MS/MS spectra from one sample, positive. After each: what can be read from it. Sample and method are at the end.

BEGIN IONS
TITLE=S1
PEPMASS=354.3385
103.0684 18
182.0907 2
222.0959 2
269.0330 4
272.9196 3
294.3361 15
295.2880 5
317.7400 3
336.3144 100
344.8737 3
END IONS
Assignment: Best ion formula, uncertain: C22H44NO2+. This scan alone may not settle the call. Some main peaks are unassigned, so the spectrum may be mixed. RT = 598 s

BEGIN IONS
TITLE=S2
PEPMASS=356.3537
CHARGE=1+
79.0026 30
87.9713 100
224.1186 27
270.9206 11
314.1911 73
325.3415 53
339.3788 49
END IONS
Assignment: Best ion formula, uncertain: C22H46NO2+. Some main peaks are unassigned, so the spectrum may be mixed. RT = 607 s

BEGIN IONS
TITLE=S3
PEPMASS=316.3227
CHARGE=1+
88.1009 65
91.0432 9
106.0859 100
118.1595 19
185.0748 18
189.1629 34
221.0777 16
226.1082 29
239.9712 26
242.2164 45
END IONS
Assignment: Best ion formula, uncertain: C19H42NO2+. Some main peaks are unassigned, so the spectrum may be mixed. RT = 581 s

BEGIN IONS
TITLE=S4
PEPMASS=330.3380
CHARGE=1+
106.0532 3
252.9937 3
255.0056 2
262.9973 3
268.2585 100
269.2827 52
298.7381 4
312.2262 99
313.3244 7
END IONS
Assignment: Best ion formula, uncertain: C20H44NO2+. Some main peaks are unassigned, so the spectrum may be mixed. RT = 547 s

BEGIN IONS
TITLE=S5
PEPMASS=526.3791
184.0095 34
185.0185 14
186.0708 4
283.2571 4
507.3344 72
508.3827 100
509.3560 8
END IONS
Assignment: Best ion formula, uncertain: C26H55NO7P+. What was isolated is the M+2 isotope of that ion. RT = 561 s

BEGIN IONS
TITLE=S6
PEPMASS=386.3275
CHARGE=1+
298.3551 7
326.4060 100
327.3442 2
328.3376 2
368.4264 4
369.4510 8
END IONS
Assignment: Composition C22H44NO4+; not identified further. This scan alone may not settle the call. Some main peaks are unassigned, so the spectrum may be mixed. RT = 599 s

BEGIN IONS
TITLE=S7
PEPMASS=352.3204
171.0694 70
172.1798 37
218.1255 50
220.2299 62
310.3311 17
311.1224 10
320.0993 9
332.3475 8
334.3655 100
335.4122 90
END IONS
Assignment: Best ion formula, uncertain: C20H43NNaO2+. Another ion of the same compound would help confirm this. Some main peaks are unassigned, so the spectrum may be mixed. RT = 539 s

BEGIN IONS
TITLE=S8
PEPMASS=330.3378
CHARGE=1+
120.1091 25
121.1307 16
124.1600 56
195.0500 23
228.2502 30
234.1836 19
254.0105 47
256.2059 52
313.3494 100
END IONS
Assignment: Best ion formula, uncertain: C20H44NO2+. Some main peaks are unassigned, so the spectrum may be mixed. RT = 578 s

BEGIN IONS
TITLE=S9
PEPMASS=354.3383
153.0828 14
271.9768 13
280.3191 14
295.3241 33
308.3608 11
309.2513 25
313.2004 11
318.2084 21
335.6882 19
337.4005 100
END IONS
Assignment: Best ion formula, uncertain: C22H44NO2+. Some main peaks are unassigned, so the spectrum may be mixed. RT = 568 s

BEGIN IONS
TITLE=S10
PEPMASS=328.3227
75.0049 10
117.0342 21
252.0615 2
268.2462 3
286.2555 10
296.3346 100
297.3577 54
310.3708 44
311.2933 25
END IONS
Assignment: Best ion formula, uncertain: C20H42NO2+. This scan alone may not settle the call. Some main peaks are unassigned, so the spectrum may be mixed. RT = 540 s

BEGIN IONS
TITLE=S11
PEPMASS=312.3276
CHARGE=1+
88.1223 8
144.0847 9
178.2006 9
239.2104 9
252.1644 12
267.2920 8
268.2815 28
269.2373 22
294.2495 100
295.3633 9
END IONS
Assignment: Best ion formula, uncertain: C20H42NO+. This scan alone may not settle the call. Some main peaks are unassigned, so the spectrum may be mixed. RT = 603 s

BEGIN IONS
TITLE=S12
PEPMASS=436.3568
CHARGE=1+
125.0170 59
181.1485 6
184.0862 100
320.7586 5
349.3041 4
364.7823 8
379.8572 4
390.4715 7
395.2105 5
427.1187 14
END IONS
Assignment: Best ion formula, uncertain: C23H51NO4P+. This scan alone may not settle the call. (p = 0.81). RT = 567 s

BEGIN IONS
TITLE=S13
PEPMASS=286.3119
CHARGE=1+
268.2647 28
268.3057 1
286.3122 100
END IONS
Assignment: Best ion formula, uncertain: C18H40NO+. This scan alone may not settle the call. RT = 540 s

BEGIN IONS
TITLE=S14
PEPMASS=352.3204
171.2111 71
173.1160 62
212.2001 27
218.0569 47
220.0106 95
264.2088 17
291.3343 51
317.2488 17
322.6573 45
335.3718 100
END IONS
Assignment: Best ion formula, uncertain: C20H43NNaO2+. Another ion of the same compound would help confirm this. Some main peaks are unassigned, so the spectrum may be mixed. RT = 604 s

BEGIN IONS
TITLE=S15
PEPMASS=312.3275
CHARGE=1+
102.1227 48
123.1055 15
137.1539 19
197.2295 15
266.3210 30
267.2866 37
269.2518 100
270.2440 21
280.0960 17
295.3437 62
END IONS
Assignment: Best ion formula, uncertain: C20H42NO+. This scan alone may not settle the call. Some main peaks are unassigned, so the spectrum may be mixed. RT = 563 s

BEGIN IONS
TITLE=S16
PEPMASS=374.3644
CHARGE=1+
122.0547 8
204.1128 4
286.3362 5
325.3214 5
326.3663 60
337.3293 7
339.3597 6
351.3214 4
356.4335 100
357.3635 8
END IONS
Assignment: Best ion formula, uncertain: C22H48NO3+. Another ion of the same compound would help confirm this. Some main peaks are unassigned, so the spectrum may be mixed. RT = 563 s

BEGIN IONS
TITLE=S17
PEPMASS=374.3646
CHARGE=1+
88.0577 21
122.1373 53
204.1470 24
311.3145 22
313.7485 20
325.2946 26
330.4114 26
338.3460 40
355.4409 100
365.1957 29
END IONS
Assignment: Best ion formula, uncertain: C22H48NO3+. This scan alone may not settle the call. Some main peaks are unassigned, so the spectrum may be mixed. RT = 584 s

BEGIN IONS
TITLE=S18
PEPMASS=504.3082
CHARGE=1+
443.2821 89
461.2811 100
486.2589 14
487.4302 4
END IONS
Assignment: Best ion formula, uncertain: C23H48NNaO7P+. This scan alone may not settle the call. Some main peaks are unassigned, so the spectrum may be mixed. RT = 574 s

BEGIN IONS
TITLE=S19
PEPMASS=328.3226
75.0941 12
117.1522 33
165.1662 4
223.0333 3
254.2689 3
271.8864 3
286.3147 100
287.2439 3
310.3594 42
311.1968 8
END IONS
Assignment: Composition C20H42NO2+; not identified further. Some main peaks are unassigned, so the spectrum may be mixed. RT = 590 s

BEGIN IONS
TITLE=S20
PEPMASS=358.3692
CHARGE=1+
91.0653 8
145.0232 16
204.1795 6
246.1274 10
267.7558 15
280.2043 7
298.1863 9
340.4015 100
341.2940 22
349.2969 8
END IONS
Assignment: Best ion formula, uncertain: C22H48NO2+. Some main peaks are unassigned, so the spectrum may be mixed. RT = 536 s

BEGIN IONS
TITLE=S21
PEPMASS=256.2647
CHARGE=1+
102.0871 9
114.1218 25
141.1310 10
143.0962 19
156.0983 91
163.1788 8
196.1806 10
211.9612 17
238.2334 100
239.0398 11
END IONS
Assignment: Best ion formula, uncertain: C16H34NO+. This scan alone may not settle the call. Some main peaks are unassigned, so the spectrum may be mixed. RT = 569 s

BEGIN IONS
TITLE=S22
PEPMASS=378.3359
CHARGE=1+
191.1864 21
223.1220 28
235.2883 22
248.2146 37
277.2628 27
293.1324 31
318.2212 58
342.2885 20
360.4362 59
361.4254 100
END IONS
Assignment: Best ion formula, uncertain: C22H45NNaO2+. Another ion of the same compound would help confirm this. Some main peaks are unassigned, so the spectrum may be mixed. RT = 602 s

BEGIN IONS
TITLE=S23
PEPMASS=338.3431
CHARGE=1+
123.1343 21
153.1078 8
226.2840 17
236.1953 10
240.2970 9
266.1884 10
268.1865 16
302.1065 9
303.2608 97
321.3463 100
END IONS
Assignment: Best ion formula, uncertain: C22H44NO+. This scan alone may not settle the call. Some main peaks are unassigned, so the spectrum may be mixed. RT = 566 s

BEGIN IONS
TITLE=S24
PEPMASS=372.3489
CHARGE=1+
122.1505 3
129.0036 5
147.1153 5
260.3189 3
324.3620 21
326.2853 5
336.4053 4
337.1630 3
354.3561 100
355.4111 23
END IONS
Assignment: Best ion formula, uncertain: C22H46NO3+. This scan alone may not settle the call. Some main peaks are unassigned, so the spectrum may be mixed. RT = 557 s

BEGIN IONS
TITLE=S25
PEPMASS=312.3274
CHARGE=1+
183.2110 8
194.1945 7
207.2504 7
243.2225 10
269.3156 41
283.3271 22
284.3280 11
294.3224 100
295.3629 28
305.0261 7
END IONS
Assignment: Best ion formula, uncertain: C20H42NO+. Some main peaks are unassigned, so the spectrum may be mixed. RT = 532 s

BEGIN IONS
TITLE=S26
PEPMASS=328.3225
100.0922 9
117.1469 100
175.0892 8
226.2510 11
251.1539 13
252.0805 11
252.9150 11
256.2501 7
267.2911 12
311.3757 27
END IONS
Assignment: Composition C20H42NO2+; not identified further. Some main peaks are unassigned, so the spectrum may be mixed. RT = 560 s

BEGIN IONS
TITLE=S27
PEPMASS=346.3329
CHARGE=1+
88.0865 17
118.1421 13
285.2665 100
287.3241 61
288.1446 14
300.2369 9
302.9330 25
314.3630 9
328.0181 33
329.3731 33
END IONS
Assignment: Composition C20H44NO3+; not identified further. Some main peaks are unassigned, so the spectrum may be mixed. RT = 544 s

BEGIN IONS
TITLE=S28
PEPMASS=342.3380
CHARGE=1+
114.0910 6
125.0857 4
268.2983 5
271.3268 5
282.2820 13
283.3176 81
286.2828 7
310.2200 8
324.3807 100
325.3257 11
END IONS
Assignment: Best ion formula, uncertain: C21H44NO2+. Some main peaks are unassigned, so the spectrum may be mixed. RT = 537 s

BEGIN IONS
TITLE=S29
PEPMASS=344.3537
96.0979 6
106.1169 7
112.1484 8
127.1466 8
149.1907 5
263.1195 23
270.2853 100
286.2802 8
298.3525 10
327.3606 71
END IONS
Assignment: Best ion formula, uncertain: C21H46NO2+. Some main peaks are unassigned, so the spectrum may be mixed. RT = 601 s

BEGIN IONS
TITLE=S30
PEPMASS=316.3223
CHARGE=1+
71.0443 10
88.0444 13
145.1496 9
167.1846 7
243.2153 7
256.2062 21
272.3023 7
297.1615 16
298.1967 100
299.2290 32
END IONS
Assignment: Best ion formula, uncertain: C19H42NO2+. Some main peaks are unassigned, so the spectrum may be mixed. RT = 534 s

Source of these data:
Species: Homo sapiens
Instrument: LTQ Orbitrap Velos
This injection: material: cells; strain: HEK293T; treatment: empty vector control (PLVX); time: 48 h
Data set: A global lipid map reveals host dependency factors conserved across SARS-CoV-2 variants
